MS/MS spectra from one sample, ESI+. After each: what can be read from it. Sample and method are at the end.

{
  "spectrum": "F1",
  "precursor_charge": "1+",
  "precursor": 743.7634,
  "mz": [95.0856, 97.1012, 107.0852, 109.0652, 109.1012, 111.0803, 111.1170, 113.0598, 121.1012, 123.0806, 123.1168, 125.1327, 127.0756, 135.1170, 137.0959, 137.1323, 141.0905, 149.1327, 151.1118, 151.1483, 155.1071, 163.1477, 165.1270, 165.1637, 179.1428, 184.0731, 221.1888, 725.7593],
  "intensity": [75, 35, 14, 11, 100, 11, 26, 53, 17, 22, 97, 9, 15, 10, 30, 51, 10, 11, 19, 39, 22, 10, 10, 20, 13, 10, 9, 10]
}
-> Tentative formulas, best first: C51H99O2+ (100% of fragment height). Top candidate: [M+H]+ of C51H98O2. Assuming C51H99O2+: assigned ions: 725.7593 C51H97O+, 221.1888 C15H25O+, 179.1428 C12H19O+, 165.1637 C12H21+, 165.1270 C11H17O+, 163.1477 C12H19+, 155.1071 C9H15O2+, 151.1483 C11H19+, 151.1118 C10H15O+, 149.1327 C11H17+, 141.0905 C8H13O2+, 137.1323 C10H17+, 137.0959 C9H13O+, 135.1170 C10H15+, 127.0756 C7H11O2+, 125.1327 C9H17+, 123.1168 C9H15+, 123.0806 C8H11O+, 121.1012 C9H13+, 113.0598 C6H9O2+, 111.1170 C8H15+, 111.0803 C7H11O+, 109.1012 C8H13+, 109.0652 C7H9O+, 107.0852 C8H11+, 97.1012 C7H13+, 95.0856 C7H11+. Retention 70.5 min.

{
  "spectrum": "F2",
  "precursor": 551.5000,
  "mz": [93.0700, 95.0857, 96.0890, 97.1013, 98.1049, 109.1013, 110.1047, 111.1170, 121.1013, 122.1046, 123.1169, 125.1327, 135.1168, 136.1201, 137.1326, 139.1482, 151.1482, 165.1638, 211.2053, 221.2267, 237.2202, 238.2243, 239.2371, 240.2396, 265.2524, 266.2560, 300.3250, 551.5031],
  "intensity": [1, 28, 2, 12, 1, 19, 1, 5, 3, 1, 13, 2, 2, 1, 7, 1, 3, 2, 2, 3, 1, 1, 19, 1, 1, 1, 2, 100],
  "annotation": ["", "C7H11+", "", "C7H13+", "", "C8H13+", "", "C8H15+", "C9H13+", "", "C9H15+", "C9H17+", "C10H15+", "", "C10H17+", "", "C11H19+", "C12H21+", "C14H27O+", "C16H29+", "C16H29O+", "", "C16H31O+", "", "", "", "", "C35H67O4+ (precursor)"]
}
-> Tentative composition C35H67O4+. This scan alone may not settle the call. Retention 70.5 min.

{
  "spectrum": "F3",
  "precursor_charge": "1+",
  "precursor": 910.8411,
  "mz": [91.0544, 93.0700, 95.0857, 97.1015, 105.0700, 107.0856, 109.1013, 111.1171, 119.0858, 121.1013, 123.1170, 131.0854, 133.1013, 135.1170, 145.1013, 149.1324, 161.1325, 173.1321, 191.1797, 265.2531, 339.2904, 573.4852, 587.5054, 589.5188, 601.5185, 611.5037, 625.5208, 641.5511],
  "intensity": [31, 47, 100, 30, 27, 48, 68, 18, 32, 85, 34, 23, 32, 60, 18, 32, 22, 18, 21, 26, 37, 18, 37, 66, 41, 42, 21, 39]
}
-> Low-mass fragments fit 161.1325 C12H17+, 149.1324 C11H17+, 145.1013 C11H13+, 135.1170 C10H15+, 133.1013 C10H13+, 131.0854 C10H11+, 123.1170 C9H15+, 121.1013 C9H13+, 119.0858 C9H11+, 111.1171 C8H15+, 109.1013 C8H13+, 107.0856 C8H11+, 105.0700 C8H9+, 97.1015 C7H13+, 95.0857 C7H11+, 93.0700 C7H9+, 91.0544 C7H7+. Often a marker: 91.0544 (benzyl or tropylium); isomers are possible. Retention 70.5 min.

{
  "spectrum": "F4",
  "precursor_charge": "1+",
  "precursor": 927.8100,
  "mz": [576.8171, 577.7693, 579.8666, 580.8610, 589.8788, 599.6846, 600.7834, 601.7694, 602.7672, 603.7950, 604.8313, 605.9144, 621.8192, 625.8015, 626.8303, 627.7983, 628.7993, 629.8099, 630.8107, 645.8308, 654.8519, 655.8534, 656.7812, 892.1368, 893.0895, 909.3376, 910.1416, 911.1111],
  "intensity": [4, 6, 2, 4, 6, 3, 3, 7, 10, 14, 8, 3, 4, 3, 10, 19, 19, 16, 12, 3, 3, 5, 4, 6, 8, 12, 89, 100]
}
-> Composition C58H107N2O6+; not identified further. Another ion of the same compound would help confirm this. Much of the strong signal is not assigned to this ion. Retention 70.6 min.

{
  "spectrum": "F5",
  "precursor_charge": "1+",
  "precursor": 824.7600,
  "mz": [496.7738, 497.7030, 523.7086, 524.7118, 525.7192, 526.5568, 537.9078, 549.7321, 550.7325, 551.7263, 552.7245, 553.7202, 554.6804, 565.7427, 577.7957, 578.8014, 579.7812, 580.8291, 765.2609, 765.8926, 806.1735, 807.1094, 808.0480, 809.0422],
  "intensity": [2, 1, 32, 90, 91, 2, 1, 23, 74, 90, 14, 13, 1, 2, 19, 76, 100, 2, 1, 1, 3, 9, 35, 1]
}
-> Tentative composition C51H100NO6+. What was isolated is the M+2 isotope of that ion. Retention 70.6 min.

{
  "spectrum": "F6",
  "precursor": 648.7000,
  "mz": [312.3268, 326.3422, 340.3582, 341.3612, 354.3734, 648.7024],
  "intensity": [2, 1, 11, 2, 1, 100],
  "annotation": ["C20H42NO+", "C21H44NO+", "C22H46NO+", "", "C23H48NO+", "C44H90NO+ (precursor)"]
}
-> Tentatively N-docosyldocosanamide, CCCCCCCCCCCCCCCCCCCCCCNC(=O)CCCCCCCCCCCCCCCCCCCCC or a related isomer (C44H89NO, [M+H]+). Retention 70.6 min.
Candidates for C44H89NO [M+H]+, with the chance of each: 51% N-docosyldocosanamide, CCCCCCCCCCCCCCCCCCCCCCNC(=O)CCCCCCCCCCCCCCCCCCCCC; 49% other

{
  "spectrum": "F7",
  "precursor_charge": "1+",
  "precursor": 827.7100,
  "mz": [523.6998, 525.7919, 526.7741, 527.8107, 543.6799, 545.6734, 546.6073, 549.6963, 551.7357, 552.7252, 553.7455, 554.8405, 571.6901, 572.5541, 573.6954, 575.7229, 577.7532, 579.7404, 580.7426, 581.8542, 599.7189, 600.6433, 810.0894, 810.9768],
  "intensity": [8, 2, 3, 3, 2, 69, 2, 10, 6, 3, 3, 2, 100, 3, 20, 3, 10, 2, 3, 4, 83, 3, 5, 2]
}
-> Composition C51H96NaO6+; not identified further. This scan alone may not settle the call. Retention 70.7 min.

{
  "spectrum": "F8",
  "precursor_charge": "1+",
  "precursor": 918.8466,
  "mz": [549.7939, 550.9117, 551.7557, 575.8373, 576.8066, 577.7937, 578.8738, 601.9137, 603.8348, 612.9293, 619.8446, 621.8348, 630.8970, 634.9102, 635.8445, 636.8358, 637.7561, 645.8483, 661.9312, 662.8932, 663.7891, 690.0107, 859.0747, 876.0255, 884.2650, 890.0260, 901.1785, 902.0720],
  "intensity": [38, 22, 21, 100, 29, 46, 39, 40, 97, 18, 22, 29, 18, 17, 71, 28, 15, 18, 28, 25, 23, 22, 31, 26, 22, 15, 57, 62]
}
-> Tentative composition C58H112NO6+. Retention 70.7 min.

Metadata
Organism: Homo sapiens
Instrument: LTQ Orbitrap Velos
Study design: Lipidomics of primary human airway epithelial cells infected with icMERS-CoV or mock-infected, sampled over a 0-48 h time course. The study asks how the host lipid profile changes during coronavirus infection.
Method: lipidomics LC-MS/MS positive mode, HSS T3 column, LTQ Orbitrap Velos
Time: 36 h
Treatment: icMERS-CoV infection
Material: primary human airway epithelial cells
Study: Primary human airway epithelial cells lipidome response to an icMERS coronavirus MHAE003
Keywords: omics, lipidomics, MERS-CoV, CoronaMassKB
